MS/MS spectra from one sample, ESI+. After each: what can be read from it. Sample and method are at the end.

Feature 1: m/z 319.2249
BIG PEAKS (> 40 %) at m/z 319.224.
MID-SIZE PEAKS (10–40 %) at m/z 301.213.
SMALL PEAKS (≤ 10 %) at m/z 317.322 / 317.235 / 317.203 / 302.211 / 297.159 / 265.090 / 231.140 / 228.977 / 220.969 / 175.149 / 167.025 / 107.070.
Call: Ion formula probably C18H32NaO3+. Confidence 0.66. Retention 7.2 min.
Annotated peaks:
107.070 = C4H11O3+
175.149 = C13H19+
301.213 = C18H30NaO2+
319.224 = C18H32NaO3+ (precursor)

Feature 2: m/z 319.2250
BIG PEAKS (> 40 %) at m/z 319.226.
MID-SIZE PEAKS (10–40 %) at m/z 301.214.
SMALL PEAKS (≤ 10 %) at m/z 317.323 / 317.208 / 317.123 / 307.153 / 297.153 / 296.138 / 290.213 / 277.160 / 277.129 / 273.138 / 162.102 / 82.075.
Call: A weak lead: FA 18:2;O, C18H32O3, [M+Na]+. Retention 7.2 min.

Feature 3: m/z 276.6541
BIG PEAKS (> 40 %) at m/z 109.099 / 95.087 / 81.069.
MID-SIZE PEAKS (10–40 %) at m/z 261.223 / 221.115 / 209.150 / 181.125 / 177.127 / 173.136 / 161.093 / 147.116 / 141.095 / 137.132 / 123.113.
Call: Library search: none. No confident formula. Retention 7.2 min.

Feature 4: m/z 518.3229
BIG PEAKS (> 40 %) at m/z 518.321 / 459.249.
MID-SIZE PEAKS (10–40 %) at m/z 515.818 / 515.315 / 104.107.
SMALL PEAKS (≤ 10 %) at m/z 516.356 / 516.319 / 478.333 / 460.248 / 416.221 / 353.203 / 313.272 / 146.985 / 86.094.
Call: A weak lead: LPC 16:0, C24H50NO7P, [M+Na]+. This scan alone may not settle the call. Confidence 0.69. Retention 7.3 min.
Annotated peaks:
104.107 = C5H14NO+
313.272 = C19H37O3+
459.249 = C21H41NaO7P+
518.321 = C24H50NNaO7P+ (precursor)

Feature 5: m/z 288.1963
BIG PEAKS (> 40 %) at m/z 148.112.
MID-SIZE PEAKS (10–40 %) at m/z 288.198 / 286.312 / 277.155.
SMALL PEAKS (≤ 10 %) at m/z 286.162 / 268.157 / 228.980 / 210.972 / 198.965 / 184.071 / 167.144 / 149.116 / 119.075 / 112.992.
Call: Ion formula probably C18H26NO2+. Confidence 0.86. Retention 7.3 min.
Annotated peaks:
148.112 = C10H14N+
288.198 = C18H26NO2+ (precursor)

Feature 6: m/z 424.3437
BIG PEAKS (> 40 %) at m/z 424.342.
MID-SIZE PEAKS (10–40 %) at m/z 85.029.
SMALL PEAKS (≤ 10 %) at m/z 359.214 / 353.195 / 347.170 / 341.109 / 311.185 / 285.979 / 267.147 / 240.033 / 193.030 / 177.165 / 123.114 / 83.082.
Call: Ion formula C25H46NO4+; adduct and structure open. This scan alone may not settle the call. Retention 7.3 min.

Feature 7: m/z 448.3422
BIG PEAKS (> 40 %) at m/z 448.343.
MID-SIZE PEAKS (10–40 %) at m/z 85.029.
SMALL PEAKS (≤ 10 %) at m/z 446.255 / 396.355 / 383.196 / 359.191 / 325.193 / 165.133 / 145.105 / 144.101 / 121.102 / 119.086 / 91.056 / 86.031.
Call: Ion formula probably C27H46NO4+. Retention 7.3 min.

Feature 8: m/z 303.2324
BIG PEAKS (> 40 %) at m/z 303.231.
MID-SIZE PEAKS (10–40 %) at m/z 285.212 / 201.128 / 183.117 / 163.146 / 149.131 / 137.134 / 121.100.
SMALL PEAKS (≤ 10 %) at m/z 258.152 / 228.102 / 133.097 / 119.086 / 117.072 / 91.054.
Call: Ion formula probably C20H31O2+. Retention 7.3 min.

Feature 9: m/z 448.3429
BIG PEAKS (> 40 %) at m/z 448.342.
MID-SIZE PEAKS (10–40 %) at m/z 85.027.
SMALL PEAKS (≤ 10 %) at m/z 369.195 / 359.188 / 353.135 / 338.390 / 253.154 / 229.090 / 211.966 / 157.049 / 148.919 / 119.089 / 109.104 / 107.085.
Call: Ion formula probably C27H46NO4+. Retention 7.3 min.

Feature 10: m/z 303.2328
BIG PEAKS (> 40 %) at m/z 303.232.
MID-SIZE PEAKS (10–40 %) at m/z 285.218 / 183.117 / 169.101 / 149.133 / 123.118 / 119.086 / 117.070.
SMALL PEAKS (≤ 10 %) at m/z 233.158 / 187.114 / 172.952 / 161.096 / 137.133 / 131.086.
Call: Ion formula C20H31O2+; adduct and structure open. Retention 7.4 min.

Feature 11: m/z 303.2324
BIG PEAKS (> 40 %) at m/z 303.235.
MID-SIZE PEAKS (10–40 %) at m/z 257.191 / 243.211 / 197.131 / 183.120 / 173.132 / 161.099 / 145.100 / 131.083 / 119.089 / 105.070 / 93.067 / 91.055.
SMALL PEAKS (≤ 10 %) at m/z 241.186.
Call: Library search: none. No confident formula. Losses from the precursor: C2H6O to 257.191, C2H4O2 to 243.211. By mass alone: 173.132 C13H17+, 105.070 C8H9+. Retention 7.4 min.

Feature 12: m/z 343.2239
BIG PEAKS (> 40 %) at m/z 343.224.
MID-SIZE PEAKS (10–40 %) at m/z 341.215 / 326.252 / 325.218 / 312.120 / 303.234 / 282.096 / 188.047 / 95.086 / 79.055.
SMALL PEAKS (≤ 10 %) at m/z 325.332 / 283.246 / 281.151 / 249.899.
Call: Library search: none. No confident formula. By mass alone: 95.086 C7H11+. Retention 7.4 min.

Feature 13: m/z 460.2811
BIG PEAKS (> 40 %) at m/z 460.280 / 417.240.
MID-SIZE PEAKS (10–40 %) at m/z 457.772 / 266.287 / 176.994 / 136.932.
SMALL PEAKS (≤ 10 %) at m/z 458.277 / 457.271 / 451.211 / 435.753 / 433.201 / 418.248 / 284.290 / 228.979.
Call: Ion formula C21H44NNaO6P+; adduct and structure open. This ion alone may not settle the call. Retention 7.4 min.

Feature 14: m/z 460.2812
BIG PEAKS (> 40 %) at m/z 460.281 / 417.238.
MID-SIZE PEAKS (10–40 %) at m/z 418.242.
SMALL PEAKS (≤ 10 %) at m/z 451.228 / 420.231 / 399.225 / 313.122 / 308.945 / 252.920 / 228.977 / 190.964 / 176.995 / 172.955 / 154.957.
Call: Likely the lipid LPE O-16:1 (C21H44NO6P, [M+Na]+). Confidence 0.74. Retention 7.4 min.
Annotated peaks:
399.225 = C19H37NaO5P+
417.238 = C19H39NaO6P+
460.281 = C21H44NNaO6P+ (precursor)

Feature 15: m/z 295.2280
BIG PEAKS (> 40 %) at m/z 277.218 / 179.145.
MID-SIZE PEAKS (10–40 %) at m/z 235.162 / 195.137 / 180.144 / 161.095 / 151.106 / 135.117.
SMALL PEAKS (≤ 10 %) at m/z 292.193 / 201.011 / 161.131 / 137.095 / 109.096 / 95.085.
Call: Ion formula C18H31O3+; adduct and structure open. Retention 7.5 min.

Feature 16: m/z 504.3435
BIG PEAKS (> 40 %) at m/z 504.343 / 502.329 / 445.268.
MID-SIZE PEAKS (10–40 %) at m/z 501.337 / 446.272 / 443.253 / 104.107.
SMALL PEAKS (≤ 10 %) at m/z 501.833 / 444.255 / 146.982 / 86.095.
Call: Ion formula C24H52NNaO6P+; adduct and structure open. This scan alone may not settle the call. Retention 7.5 min.

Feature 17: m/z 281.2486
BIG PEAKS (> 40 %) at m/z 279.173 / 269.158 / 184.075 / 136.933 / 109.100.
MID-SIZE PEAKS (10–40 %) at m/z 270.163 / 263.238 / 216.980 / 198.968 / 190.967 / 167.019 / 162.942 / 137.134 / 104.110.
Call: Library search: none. No confident formula. Losses from the precursor: H2O to 263.238. Retention 7.5 min.

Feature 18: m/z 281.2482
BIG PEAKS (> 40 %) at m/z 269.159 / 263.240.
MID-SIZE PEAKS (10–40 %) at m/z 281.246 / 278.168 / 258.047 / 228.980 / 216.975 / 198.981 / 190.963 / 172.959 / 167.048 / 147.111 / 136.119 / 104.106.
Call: Ion formula probably C18H33O2+. Some main peaks are unassigned, so the spectrum may be mixed. Retention 7.5 min.

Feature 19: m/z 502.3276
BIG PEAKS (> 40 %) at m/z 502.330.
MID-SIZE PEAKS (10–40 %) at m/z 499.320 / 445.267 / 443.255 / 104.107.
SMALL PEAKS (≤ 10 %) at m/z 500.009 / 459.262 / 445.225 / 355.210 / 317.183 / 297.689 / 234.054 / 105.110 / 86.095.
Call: A weak lead: LPC O-16:1, C24H50NO6P, [M+Na]+. Retention 7.5 min.

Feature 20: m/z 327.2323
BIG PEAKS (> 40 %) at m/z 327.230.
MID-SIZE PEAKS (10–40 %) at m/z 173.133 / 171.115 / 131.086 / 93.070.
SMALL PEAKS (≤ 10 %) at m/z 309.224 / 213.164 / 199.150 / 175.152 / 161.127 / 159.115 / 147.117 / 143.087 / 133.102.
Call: Ion formula C22H31O2+; adduct and structure open. Retention 7.5 min.

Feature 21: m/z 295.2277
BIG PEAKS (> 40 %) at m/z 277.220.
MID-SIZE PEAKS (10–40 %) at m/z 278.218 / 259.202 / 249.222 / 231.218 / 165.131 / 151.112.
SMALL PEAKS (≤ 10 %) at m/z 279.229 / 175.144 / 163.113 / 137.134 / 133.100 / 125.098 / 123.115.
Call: Ion formula C18H31O3+; adduct and structure open. Retention 7.5 min.

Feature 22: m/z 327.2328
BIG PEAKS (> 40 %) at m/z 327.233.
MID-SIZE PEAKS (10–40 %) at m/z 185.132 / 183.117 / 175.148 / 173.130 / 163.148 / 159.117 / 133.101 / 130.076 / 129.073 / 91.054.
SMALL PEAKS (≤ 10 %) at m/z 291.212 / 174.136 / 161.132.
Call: Ion formula C22H31O2+; adduct and structure open. Retention 7.6 min.

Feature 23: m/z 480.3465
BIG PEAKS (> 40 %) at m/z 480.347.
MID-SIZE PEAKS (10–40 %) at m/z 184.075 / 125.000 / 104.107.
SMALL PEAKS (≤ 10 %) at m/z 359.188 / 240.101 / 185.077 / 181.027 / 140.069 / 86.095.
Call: Ion formula C24H51NO6P+; adduct and structure open. Class: Glycerophospholipids. This scan alone may not settle the call. Confidence 0.98. Retention 7.6 min.
Annotated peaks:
104.107 = C5H14NO+
125.000 = C2H6O4P+
480.347 = C24H51NO6P+ (precursor)

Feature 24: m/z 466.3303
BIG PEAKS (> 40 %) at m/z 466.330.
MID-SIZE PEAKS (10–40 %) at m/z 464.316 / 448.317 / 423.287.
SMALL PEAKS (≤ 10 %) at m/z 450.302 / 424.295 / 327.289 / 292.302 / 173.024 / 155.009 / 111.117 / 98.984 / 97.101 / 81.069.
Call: Likely the lipid LPE O-18:1 (C23H48NO6P, [M+H]+). Confidence 0.82. Retention 7.6 min.
Annotated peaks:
81.069 = C6H9+
97.101 = C7H13+
98.984 = H4O4P+
111.117 = C8H15+
327.289 = C20H39O3+
423.287 = C21H44O6P+
448.317 = C23H47NO5P+
466.330 = C23H49NO6P+ (precursor)

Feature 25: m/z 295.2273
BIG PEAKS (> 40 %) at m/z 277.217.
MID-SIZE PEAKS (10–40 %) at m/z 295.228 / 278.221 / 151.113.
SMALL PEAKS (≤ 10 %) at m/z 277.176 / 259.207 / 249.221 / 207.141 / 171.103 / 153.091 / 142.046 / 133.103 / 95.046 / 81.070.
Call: Ion formula C18H31O3+; adduct and structure open. Confidence 1.00. Retention 7.6 min.
Annotated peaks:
81.070 = C6H9+
151.113 = C10H15O+
153.091 = C9H13O2+
249.221 = C17H29O+
259.207 = C18H27O+
277.217 = C18H29O2+
295.228 = C18H31O3+ (precursor)

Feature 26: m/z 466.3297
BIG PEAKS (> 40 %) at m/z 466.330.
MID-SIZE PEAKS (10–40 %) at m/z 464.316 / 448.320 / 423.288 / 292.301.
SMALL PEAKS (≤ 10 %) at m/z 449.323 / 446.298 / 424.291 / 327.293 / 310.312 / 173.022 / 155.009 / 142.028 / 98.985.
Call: Ion formula C23H49NO6P+; adduct and structure open. This scan alone may not settle the call. Retention 7.6 min.

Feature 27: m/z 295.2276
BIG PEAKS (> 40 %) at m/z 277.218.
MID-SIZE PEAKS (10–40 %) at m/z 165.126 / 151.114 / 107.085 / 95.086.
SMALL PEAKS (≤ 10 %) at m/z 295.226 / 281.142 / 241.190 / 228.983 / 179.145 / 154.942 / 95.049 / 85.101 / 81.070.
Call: Ion formula C18H31O3+; adduct and structure open. Retention 7.6 min.

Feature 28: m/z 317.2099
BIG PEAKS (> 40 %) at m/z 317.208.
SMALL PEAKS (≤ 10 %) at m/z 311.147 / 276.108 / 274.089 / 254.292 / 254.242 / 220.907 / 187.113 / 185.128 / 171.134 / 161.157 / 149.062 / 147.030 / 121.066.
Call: Ion formula C18H30NaO3+; adduct and structure open. This ion alone may not settle the call. Retention 7.6 min.

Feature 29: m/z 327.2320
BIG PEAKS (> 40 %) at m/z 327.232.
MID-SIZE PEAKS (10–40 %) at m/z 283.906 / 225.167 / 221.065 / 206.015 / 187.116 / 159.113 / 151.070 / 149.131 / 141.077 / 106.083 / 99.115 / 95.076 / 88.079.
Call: Ion formula probably C22H31O2+. Some main peaks are unassigned, so the spectrum may be mixed. Retention 7.6 min.

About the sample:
Sample origin: Mus musculus
Instrument: maXis
Preparation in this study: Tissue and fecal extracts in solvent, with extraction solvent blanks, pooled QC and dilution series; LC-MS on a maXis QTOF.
Treatment: Streptococcus with saline
Material: small intestine
Study: CalTech murine model autism study
Keywords: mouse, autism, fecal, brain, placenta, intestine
